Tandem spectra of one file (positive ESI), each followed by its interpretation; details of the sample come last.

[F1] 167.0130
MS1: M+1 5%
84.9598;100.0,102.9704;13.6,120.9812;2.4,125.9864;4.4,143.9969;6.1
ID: Likely inorganic or metal-containing ion. Elutes at 10.3 min. CE 30.

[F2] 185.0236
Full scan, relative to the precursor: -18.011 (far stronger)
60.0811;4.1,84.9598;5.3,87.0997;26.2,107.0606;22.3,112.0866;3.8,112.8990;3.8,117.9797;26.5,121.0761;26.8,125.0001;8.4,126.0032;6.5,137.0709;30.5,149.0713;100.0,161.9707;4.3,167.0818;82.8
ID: Likely inorganic or metal-containing ion. A better scan would help confirm this. Elutes at 10.4 min. CE 30.

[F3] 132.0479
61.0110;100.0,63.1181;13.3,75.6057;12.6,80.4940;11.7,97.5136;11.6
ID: The ion is C5H10NOS+. A better scan would help confirm this. Elutes at 10.4 min. CE 30.
Annotated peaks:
- m/z 61.0110 C2H5S+ (loss of C3H5NO)

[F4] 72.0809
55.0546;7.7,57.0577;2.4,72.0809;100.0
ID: The ion is C4H10N+. May be an in-source fragment. Elutes at 10.4 min. CE 30.
Annotated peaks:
- m/z 55.0546 C4H7+ (loss of NH3)
- m/z 72.0809 C4H10N+ (precursor)

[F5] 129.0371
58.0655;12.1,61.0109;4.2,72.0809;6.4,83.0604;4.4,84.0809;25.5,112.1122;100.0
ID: Formula: undetermined. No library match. The spectrum may be mixed. Elutes at 10.4 min. CE 30.

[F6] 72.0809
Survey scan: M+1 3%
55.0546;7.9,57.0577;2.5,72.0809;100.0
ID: The ion is C4H10N+. May be an in-source fragment. Elutes at 10.5 min. CE 30.
Annotated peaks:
- m/z 55.0546 C4H7+ (loss of NH3)
- m/z 72.0809 C4H10N+ (precursor)

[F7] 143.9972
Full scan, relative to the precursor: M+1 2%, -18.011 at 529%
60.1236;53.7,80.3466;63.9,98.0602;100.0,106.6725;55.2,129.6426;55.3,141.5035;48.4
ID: Likely inorganic or metal-containing ion. A better scan would help confirm this. Elutes at 10.5 min. CE 30.

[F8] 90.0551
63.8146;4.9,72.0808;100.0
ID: The ion is C3H8NO2+. A better scan would help confirm this. Much of the strong signal is not assigned to this ion. Elutes at 10.5 min. CE 30.

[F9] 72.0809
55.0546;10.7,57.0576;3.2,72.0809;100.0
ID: The ion is C4H10N+. May be an in-source fragment. Elutes at 10.5 min. CE 30.
Annotated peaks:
- m/z 55.0546 C4H7+ (loss of NH3)
- m/z 72.0809 C4H10N+ (precursor)

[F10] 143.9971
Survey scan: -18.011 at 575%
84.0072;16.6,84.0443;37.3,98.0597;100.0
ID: Likely inorganic or metal-containing ion. A better scan would help confirm this. Elutes at 10.5 min. CE 30.

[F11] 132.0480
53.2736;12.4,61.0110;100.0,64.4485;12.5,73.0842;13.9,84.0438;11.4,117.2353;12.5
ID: C5H10NOS+; most likely C5H9NOS as [M+H]+. No structure assigned. Elutes at 10.6 min. CE 30.
Annotated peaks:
- m/z 61.0110 C2H5S+ (loss of C3H5NO)
- m/z 84.0438 C4H6NO+ (loss of CH4S)
Possible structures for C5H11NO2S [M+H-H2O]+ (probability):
- Methionine, CSCCC(N)C(=O)O: 10%
- not listed: 90%

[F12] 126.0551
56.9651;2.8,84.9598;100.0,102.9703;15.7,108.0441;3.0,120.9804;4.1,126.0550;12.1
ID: The ion is C6H8NO2+. Much of the strong signal is not assigned to this ion. The spectrum may be mixed. Elutes at 10.6 min. CE 30.

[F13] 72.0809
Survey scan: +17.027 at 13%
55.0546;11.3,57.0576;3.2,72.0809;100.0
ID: The ion is C4H10N+. May be an in-source fragment. Elutes at 10.6 min. CE 30.
Annotated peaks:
- m/z 55.0546 C4H7+ (loss of NH3)
- m/z 72.0809 C4H10N+ (precursor)

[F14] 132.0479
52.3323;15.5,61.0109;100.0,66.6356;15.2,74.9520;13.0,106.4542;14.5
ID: The ion is C5H10NOS+. Elutes at 10.6 min. CE 30.
Annotated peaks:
- m/z 61.0109 C2H5S+ (loss of C3H5NO)

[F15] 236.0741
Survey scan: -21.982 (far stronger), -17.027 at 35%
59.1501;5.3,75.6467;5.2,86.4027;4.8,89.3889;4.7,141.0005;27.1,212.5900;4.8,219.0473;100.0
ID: [M+NH4]+ of C12H10O2S: Diphenylsulfone, O=S(=O)(c1ccccc1)c1ccccc1. Elutes at 10.6 min. CE 30.
Annotated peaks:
- m/z 141.0005 C6H5O2S+ (piece *S(=O)(=O)c1ccccc1)
- m/z 219.0473 C12H11O2S+ (loss of NH3)
Possible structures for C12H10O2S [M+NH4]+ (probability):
- Diphenylsulfone, O=S(=O)(c1ccccc1)c1ccccc1: 95%
- not listed: 5%

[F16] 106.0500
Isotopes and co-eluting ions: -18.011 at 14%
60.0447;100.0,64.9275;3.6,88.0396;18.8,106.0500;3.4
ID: Tentatively SERINE, NC(CO)C(=O)O (C3H7NO3, [M+H]+). Elutes at 10.6 min. CE 30.
Annotated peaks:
- m/z 60.0447 C2H6NO+ (loss of CH2O2)
- m/z 88.0396 C3H6NO2+ (loss of H2O)
- m/z 106.0500 C3H8NO3+ (precursor)
Possible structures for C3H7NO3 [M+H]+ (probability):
- SERINE, NC(CO)C(=O)O: 62%
- not listed: 38%

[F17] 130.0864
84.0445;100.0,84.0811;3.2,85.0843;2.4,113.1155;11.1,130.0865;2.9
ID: C6H12NO2+; most likely C6H11NO2 as [M+H]+. No structure assigned. The spectrum may be mixed. Elutes at 10.6 min. CE 30.
Annotated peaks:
- m/z 84.0445 C4H6NO+ (loss of C2H6O)
- m/z 130.0865 C6H12NO2+ (precursor)

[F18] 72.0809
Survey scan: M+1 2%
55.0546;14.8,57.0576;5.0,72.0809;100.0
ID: The ion is C4H10N+. May be an in-source fragment. Elutes at 10.6 min. CE 30.
Annotated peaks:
- m/z 55.0546 C4H7+ (loss of NH3)
- m/z 72.0809 C4H10N+ (precursor)

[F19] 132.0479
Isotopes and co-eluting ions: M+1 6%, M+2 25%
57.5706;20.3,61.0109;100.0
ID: The ion is C5H10NOS+. A better scan would help confirm this. Elutes at 10.7 min. CE 30.
Annotated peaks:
- m/z 61.0109 C2H5S+ (loss of C3H5NO)

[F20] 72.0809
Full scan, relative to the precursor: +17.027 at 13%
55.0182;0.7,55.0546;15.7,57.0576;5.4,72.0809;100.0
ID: Best ion formula, uncertain: C4H10N+. May be an in-source fragment. Elutes at 10.7 min. CE 30.
Annotated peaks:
- m/z 55.0546 C4H7+ (loss of NH3)
- m/z 72.0809 C4H10N+ (precursor)

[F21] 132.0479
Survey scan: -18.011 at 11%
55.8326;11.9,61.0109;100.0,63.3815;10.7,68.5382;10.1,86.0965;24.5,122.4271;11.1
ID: The ion is C5H10NOS+. Elutes at 10.7 min. CE 30.
Annotated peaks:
- m/z 61.0109 C2H5S+ (loss of C3H5NO)

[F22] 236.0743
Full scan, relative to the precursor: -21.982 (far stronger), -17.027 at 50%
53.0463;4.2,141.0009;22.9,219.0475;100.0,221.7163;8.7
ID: The ion is C12H14NO2S+. Elutes at 10.7 min. CE 30.
Annotated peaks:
- m/z 141.0009 C6H5O2S+ (loss of C6H9N)
- m/z 219.0475 C12H11O2S+ (loss of NH3)

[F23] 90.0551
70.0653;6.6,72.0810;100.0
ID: The ion is C3H8NO2+. Much of the strong signal is not assigned to this ion. Elutes at 10.7 min. CE 30.

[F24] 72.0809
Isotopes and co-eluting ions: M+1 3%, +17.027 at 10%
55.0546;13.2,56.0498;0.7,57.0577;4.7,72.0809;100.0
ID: The ion is C4H10N+. May be an in-source fragment. Elutes at 10.8 min. CE 30.
Annotated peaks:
- m/z 55.0546 C4H7+ (loss of NH3)
- m/z 56.0498 C3H6N+ (loss of CH4)
- m/z 72.0809 C4H10N+ (precursor)

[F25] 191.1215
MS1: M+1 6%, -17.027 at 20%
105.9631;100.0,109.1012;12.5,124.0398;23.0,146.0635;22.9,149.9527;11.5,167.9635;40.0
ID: Likely inorganic or metal-containing ion. A better scan would help confirm this. Elutes at 10.8 min. CE 30.

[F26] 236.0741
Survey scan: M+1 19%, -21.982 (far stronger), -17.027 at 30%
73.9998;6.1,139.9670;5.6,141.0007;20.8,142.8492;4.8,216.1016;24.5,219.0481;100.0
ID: Best ion formula, uncertain: C12H14NO2S+. Elutes at 10.8 min. CE 30.
Annotated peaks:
- m/z 141.0007 C6H5O2S+ (loss of C6H9N)
- m/z 219.0481 C12H11O2S+ (loss of NH3)

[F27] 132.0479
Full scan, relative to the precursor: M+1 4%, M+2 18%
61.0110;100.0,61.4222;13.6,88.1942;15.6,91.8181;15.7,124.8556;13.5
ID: The ion is C5H10NOS+. A better scan would help confirm this. Elutes at 10.8 min. CE 30.
Annotated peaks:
- m/z 61.0110 C2H5S+ (loss of C3H5NO)

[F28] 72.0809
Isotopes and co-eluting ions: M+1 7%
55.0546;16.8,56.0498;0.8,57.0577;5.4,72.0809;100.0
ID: The ion is C4H10N+. May be an in-source fragment. Elutes at 10.8 min. CE 30.
Annotated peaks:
- m/z 55.0546 C4H7+ (loss of NH3)
- m/z 56.0498 C3H6N+ (loss of CH4)
- m/z 72.0809 C4H10N+ (precursor)

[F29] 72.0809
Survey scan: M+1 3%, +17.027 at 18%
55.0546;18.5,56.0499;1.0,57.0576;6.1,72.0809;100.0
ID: Best ion formula, uncertain: C4H10N+. May be an in-source fragment. Elutes at 10.9 min. CE 30.
Annotated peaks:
- m/z 55.0546 C4H7+ (loss of NH3)
- m/z 56.0499 C3H6N+ (loss of CH4)
- m/z 72.0809 C4H10N+ (precursor)

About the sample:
Source: Arabidopsis thaliana
MS platform: Thermo Q Exactive HF hybrid Orbitrap
Method: HILIC amide, positive mode
Material: plant tissue
Title: Arabidopsis Nit1 knockout metabolomics
Repository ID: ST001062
